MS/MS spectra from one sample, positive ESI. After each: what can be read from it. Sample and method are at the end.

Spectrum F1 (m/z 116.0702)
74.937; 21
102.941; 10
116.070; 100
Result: Best ion formula, uncertain: C5H10NO2+. This scan alone may not settle the call. RT 13.5 min.

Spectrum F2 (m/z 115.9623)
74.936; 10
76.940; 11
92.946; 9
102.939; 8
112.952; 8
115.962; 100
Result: Likely inorganic or metal-containing ion. This scan alone may not settle the call. RT 13.5 min.

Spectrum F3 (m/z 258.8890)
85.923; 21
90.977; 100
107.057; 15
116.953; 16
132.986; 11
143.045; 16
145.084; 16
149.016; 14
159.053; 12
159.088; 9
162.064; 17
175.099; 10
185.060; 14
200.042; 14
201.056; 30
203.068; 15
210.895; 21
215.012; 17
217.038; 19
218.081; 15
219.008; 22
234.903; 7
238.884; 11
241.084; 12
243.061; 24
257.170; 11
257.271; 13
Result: Likely inorganic or metal-containing ion. This scan alone may not settle the call. RT 13.6 min.

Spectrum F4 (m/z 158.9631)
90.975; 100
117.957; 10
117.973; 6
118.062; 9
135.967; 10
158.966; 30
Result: Likely inorganic or metal-containing ion. RT 13.6 min.

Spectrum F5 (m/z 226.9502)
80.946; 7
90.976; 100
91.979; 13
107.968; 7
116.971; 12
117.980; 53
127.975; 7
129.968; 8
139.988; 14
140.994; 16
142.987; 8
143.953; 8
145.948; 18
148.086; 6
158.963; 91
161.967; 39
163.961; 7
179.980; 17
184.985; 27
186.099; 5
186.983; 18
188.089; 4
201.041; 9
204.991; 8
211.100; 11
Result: Likely inorganic or metal-containing ion. RT 13.9 min.

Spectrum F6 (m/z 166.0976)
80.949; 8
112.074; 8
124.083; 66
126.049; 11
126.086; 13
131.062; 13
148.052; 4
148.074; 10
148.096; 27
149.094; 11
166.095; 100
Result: The ion is C8H12N3O+. This scan alone may not settle the call. RT 14.0 min.

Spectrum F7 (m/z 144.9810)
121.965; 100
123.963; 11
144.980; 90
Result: Likely inorganic or metal-containing ion. RT 14.0 min.

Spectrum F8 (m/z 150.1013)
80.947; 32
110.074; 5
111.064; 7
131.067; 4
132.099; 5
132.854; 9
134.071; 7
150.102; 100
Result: Best ion formula, uncertain: C8H12N3+. This scan alone may not settle the call. RT 14.1 min.

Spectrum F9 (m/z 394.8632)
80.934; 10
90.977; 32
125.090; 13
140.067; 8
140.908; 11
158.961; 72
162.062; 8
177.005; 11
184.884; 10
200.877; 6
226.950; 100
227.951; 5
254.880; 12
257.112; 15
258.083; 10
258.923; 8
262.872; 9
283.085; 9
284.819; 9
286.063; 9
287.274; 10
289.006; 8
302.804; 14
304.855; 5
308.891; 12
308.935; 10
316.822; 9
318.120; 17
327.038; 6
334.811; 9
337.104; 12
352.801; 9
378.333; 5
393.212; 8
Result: Likely inorganic or metal-containing ion. This scan alone may not settle the call. RT 14.2 min.

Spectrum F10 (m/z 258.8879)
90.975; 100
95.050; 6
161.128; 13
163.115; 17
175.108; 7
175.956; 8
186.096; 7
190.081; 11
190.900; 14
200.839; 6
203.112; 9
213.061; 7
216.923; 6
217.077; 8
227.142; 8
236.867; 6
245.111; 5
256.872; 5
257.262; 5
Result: Reads as salt cluster ion (CH5O4Cl2Na3K+). This scan alone may not settle the call. RT 14.2 min.

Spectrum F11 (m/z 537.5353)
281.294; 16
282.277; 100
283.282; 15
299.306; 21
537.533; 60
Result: [M+H]+ of C34H68N2O2; a weak lead is N-[2-(hexadecanoylamino)ethyl]hexadecanamide, CCCCCCCCCCCCCCCC(=O)NCCNC(=O)CCCCCCCCCCCCCCC or something close to it. RT 14.2 min.
Annotated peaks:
537.533 = precursor
299.306 = C18H39N2O+
282.277 = C18H36NO+
281.294 = C18H37N2+
Ranked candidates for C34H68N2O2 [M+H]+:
N-[2-(hexadecanoylamino)ethyl]hexadecanamide, CCCCCCCCCCCCCCCC(=O)NCCNC(=O)CCCCCCCCCCCCCCC: 68%
other: 32%

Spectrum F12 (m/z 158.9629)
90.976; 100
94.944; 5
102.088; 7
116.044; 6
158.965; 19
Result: Likely inorganic or metal-containing ion. RT 14.2 min.

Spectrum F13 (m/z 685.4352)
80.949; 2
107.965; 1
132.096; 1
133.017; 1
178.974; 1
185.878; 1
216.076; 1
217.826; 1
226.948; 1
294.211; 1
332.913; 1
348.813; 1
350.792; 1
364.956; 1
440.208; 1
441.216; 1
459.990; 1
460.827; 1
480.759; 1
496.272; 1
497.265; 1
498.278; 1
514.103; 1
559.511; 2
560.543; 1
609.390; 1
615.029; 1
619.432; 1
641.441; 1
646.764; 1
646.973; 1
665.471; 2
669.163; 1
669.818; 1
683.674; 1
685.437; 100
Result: The ion is C42H63NaO4P+. Another ion of the same compound would help confirm this. RT 14.3 min.

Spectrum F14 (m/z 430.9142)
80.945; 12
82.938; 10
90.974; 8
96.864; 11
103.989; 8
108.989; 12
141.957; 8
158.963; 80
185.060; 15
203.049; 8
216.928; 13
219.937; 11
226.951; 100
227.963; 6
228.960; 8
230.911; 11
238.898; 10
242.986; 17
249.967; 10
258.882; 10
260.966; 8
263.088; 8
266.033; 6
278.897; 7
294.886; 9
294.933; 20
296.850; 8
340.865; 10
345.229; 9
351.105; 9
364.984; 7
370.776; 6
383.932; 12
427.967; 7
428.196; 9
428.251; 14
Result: Likely inorganic or metal-containing ion. This scan alone may not settle the call. RT 14.4 min.

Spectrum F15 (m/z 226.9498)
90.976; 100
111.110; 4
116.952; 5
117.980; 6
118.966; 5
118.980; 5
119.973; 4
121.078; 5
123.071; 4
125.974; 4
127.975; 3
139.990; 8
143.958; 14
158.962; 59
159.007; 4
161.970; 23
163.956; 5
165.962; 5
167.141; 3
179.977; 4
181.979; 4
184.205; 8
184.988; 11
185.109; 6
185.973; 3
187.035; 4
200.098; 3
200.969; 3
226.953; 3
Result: Likely inorganic or metal-containing ion. RT 14.5 min.

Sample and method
Species: Citrus sinensis
MS platform: maXis 4G
Preparation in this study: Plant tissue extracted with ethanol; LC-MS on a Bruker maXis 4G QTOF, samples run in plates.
Material: Leaf
Hlb disease rating: 5
Strain: Valencia
Genotype: rootstock: Swingle
Dataset: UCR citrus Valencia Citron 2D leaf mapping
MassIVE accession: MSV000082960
